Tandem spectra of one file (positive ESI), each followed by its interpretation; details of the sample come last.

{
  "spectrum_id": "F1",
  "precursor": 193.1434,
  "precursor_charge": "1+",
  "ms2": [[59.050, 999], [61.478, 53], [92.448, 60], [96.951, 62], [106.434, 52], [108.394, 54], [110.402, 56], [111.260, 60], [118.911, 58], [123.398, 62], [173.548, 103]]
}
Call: Composition C9H21O4+; not identified further. It comes off at 21.9 min. CE 35.

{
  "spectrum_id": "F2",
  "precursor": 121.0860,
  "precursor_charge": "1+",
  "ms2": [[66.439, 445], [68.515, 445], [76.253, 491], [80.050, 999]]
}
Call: Composition C5H13O3+; not identified further. This scan alone may not settle the call. Much of the strong signal is not assigned to this ion. It comes off at 21.9 min. CE 35.

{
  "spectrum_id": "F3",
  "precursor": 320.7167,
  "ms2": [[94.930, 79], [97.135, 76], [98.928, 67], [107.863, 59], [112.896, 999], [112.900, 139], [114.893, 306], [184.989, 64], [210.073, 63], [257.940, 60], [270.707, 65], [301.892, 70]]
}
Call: Reads as inorganic or metal-containing ion. It comes off at 21.9 min. CE 35.

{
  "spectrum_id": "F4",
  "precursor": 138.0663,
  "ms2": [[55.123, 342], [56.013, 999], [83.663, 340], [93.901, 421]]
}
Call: Composition C6H8N3O+; not identified further. This scan alone may not settle the call. Much of the strong signal is not assigned to this ion. It comes off at 22.0 min. CE 35.

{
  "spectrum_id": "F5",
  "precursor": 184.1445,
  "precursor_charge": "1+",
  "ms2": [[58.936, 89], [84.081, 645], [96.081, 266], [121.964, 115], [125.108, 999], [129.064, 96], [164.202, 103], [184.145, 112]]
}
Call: Main product ions: 125.108 C7H13N2+, 96.081 C6H10N+, 84.081 C5H10N+. Tentative composition C9H18N3O+. It comes off at 22.0 min. CE 35.

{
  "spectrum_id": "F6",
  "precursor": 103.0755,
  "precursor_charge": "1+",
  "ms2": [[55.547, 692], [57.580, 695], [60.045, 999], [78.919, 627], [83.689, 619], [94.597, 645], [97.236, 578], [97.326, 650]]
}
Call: Composition C5H11O2+; not identified further. This scan alone may not settle the call. Much of the strong signal is not assigned to this ion. It comes off at 22.0 min. CE 35.

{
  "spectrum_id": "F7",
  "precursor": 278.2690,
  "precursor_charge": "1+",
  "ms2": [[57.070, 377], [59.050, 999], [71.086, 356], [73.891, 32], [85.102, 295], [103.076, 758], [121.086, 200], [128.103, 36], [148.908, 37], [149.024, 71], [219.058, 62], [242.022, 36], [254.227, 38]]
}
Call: Fragment formulas: 103.076 C5H11O2+, 71.086 C5H11+, 59.050 C3H7O+, 57.070 C4H9+. [M+NH4]+ of C15H32O3; a weak lead is 1-[2-(2-methoxyethoxy)ethoxy]decane, CCCCCCCCCCOCCOCCOC or something close to it. Likely class: Organooxygen compounds. It comes off at 22.0 min. CE 35.
Possible structures for C15H32O3 [M+NH4]+ (probability): 1-[2-(2-methoxyethoxy)ethoxy]decane, CCCCCCCCCCOCCOCCOC (0.52) | 2-(1-decoxypropan-2-yloxy)ethanol, CCCCCCCCCCOCC(C)OCCO (0.04) | other (0.44)

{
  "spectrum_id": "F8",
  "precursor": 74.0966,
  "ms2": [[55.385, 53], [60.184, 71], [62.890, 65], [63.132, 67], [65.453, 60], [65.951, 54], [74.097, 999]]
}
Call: Composition C4H12N+; not identified further. This scan alone may not settle the call. It comes off at 22.0 min. CE 35.

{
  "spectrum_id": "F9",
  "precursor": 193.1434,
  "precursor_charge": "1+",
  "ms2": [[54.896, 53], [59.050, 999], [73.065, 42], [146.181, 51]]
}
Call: Peaks explained: 73.065 C4H9O+, 59.050 C3H7O+. C9H21O4+; most likely C9H20O4 as [M+H]+. No structure assigned. It comes off at 22.0 min. CE 35.

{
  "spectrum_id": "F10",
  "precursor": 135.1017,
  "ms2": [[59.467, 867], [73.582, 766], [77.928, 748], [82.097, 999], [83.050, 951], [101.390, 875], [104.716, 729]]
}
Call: C6H15O3+; most likely C6H14O3 as [M+H]+. No structure assigned. Much of the strong signal is not assigned to this ion. It comes off at 22.0 min. CE 35.

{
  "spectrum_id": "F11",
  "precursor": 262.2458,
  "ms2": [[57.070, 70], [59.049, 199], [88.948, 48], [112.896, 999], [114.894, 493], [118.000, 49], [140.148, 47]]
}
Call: Composition C15H33O3+; not identified further. What was isolated is the M+1 isotope of that ion. The spectrum may be mixed. It comes off at 22.0 min. CE 35.

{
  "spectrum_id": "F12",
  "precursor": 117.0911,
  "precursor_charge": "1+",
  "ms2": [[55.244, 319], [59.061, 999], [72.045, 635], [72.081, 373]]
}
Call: Composition C6H13O2+; not identified further. May be an in-source fragment. Much of the strong signal is not assigned to this ion. It comes off at 22.0 min. CE 35.

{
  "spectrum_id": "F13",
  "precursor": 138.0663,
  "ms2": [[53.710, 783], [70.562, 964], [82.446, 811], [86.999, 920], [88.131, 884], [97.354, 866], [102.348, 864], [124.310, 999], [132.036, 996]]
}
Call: Composition C6H8N3O+; not identified further. This scan alone may not settle the call. Much of the strong signal is not assigned to this ion. It comes off at 22.0 min. CE 35.

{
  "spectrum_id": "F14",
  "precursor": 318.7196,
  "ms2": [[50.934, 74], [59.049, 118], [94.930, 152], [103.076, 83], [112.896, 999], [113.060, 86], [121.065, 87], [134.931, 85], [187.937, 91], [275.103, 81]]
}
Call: Reads as inorganic or metal-containing ion. The spectrum may be mixed. It comes off at 22.1 min. CE 35.

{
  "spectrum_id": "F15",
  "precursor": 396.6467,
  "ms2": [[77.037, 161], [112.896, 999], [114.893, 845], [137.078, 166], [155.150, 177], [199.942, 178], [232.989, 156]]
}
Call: Reads as inorganic or metal-containing ion. It comes off at 22.1 min. CE 35.

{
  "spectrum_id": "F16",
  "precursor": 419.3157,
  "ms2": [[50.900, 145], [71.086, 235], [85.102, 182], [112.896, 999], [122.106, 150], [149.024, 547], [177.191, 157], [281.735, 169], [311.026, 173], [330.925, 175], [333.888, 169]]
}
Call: Composition C26H43O4+; not identified further. This scan alone may not settle the call. Much of the strong signal is not assigned to this ion. It comes off at 22.1 min. CE 35.

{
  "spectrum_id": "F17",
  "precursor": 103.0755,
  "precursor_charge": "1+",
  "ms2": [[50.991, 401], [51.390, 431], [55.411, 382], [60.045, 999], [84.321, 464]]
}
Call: Composition C5H11O2+; not identified further. This scan alone may not settle the call. Much of the strong signal is not assigned to this ion. It comes off at 22.1 min. CE 35.

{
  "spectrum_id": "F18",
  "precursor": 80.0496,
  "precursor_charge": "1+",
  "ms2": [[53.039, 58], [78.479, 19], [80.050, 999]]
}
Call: Losses from the precursor: HCN to 53.039. Composition C5H6N+; not identified further. This scan alone may not settle the call. It comes off at 22.1 min. CE 35.

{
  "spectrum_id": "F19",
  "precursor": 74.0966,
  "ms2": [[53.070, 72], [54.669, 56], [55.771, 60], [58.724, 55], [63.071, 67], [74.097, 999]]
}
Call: Composition C4H12N+; not identified further. This scan alone may not settle the call. It comes off at 22.1 min. CE 35.

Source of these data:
Species: Vibrio cholerae
Acquired on: Thermo Fusion Orbitrap
Strain: N16961 background
Method: hilic pos
Material: bacterial cells
Sample: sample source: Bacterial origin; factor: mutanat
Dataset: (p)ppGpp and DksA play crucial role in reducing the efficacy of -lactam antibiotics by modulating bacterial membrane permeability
